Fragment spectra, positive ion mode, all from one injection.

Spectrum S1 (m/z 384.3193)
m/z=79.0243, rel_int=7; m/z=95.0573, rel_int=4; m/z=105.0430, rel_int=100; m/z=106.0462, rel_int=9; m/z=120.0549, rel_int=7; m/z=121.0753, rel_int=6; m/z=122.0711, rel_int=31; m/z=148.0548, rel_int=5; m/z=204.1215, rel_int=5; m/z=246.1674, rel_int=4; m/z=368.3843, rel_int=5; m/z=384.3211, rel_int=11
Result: Low-mass fragments fit 122.0711 C6H8N3+, 121.0753 C7H9N2+, 120.0549 C6H6N3+. It comes off at 381 s.

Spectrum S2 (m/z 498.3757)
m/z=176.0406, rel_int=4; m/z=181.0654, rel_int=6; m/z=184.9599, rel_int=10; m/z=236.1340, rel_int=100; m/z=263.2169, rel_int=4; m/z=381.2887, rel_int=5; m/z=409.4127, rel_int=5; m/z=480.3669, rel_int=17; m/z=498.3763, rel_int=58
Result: Tentative composition C35H48NO+. Possibly formed in the source. Much of the strong signal is not assigned to this ion. It comes off at 382 s.

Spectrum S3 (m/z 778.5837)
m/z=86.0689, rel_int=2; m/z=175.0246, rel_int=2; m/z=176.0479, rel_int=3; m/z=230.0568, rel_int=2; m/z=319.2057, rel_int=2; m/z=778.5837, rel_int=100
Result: Probably HexCer 37:2;O3, C43H81NO9, as [M+Na]+. Another ion of the same compound would help confirm this. It comes off at 454 s.

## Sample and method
Source: Xerocomus spadiceus
Mass spectrometer: impact HD
Study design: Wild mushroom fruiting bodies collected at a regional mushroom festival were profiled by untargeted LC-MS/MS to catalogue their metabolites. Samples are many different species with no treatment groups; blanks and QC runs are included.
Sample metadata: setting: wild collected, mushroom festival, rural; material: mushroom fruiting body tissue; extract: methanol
Title: Mount Pisgah Mushrooms 2019 Samples
